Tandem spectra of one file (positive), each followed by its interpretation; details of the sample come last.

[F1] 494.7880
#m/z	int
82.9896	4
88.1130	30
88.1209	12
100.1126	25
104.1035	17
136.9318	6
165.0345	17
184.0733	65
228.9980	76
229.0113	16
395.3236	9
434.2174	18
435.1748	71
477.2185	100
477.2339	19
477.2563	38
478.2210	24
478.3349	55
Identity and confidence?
Low-mass fragments fit 100.1126 C6H14N+, 88.1130 C5H14N+. Formula: undetermined. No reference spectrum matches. RT = 97 s

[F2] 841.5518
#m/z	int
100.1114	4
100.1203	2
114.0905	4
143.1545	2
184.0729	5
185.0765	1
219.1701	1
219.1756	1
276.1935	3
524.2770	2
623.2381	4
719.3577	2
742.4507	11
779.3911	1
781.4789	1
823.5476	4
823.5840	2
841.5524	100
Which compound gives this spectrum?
Low-mass fragments fit 143.1545 C8H19N2+, 100.1114 C6H14N+. Formula: undetermined. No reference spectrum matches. RT = 249 s

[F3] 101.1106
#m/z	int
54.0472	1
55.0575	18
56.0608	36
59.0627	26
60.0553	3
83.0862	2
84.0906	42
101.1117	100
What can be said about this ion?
Losses from the precursor: C3H6 to 59.0627. Formula: undetermined. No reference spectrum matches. RT = 229 s

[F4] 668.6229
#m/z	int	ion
283.2657	16
311.2955	16	C20H39O2+
334.2476	1
490.3487	1
490.3744	1
668.6190	100	precursor
Identity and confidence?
Ion formula probably C41H82NO5+. RT = 423 s

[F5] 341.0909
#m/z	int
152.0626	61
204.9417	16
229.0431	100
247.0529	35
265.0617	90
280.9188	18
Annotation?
Candidate ion formulas, none certain: C13H17N4O5S+ (80% of fragment height). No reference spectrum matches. RT = 218 s

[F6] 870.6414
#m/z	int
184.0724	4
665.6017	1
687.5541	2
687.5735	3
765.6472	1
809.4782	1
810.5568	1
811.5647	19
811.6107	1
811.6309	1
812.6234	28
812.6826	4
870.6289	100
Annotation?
Ion formula probably C50H90NNaO7P+. RT = 447 s

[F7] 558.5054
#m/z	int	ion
257.2131	6	C15H29O3+
285.2434	28	C17H33O3+
313.2758	26	C19H37O3+
341.3074	6	C21H41O3+
498.2385	2
523.4727	100	C33H63O4+ loss of H2O + NH3
541.3939	5
541.5061	3
What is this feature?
Ion formula probably C33H68NO5+. RT = 440 s

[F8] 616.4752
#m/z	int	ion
101.0635	1
111.0426	5
129.0550	13	C6H9O3+
183.1039	2
201.1105	4
255.1945	16	C15H27O3+
273.2061	2
311.1535	1
327.2536	36	C19H35O4+
329.1595	2
345.2640	3	C19H37O5+
437.2929	4
453.3580	2
453.3803	2
455.3044	14
473.3146	1
557.1601	4
599.4537	53	C34H63O8+ loss of NH3
614.4897	1
616.4751	100	precursor
Which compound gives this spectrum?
Ion formula probably C34H66NO8+. Estimated probability 0.59. RT = 291 s.
Structure candidates for C34H62O8 [M+NH4]+, most likely first: CCCCCCCCCOC(=O)CCCCC(=O)OCCCCOC(=O)CCCCC(=O)OCCCCCCCCC (in silico) 0.07; CC(C)CCCCCCOC(=O)CCCCC(=O)OCCCCOC(=O)CCCCC(=O)OCCCCCCC(C)C (in silico) 0.03; other 0.90

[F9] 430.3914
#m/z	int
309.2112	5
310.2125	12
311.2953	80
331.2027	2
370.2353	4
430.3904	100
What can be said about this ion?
Candidate ion formulas, none certain: C25H52NO4+ (47% of fragment height). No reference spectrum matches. RT = 157 s

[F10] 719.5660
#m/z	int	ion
101.1075	1
124.9994	1
184.0734	34	C5H15NO4P+
719.5704	100	precursor
Annotation?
Likely formula C39H79N2O7P ([M+H]+, ion C39H80N2O7P+). Estimated probability 0.78. RT = 316 s

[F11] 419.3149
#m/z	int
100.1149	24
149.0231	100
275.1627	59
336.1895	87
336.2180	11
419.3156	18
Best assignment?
Likely formula C26H42O4 ([M+H]+, ion C26H43O4+). RT = 514 s

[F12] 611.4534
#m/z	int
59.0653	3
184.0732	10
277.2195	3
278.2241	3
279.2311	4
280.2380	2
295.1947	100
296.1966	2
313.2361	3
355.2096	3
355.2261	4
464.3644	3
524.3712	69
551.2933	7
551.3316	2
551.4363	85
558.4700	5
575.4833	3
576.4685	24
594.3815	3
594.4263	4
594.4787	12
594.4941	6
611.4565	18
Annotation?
Losses from the precursor: C2H4O2 to 551.4363. Candidate ion formulas, none certain: C36H59N4O4+ (63% of fragment height). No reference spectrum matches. RT = 135 s

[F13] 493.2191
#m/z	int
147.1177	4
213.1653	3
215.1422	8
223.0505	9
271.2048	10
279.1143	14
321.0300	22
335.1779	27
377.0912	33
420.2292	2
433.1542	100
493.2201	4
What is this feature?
Candidate ion formulas, none certain: C25H34KN4O4+ (96% of fragment height). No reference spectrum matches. RT = 124 s

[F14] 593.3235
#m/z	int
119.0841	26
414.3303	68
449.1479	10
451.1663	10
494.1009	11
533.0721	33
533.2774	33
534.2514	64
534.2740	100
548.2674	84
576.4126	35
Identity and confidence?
Losses from the precursor: C2H7N to 548.2674, C3H9N to 534.2514. Formula: undetermined. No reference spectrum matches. RT = 84 s

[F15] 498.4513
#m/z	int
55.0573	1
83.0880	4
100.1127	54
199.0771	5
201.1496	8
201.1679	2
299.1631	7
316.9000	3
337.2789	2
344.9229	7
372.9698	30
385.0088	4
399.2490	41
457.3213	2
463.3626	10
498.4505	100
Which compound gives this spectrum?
Ion formula probably C30H60NO4+. RT = 299 s

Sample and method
Sample origin: Homo sapiens
Clinical group: healthy control
Material: plasma
Method: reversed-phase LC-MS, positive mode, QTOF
Treatment: rest
Title: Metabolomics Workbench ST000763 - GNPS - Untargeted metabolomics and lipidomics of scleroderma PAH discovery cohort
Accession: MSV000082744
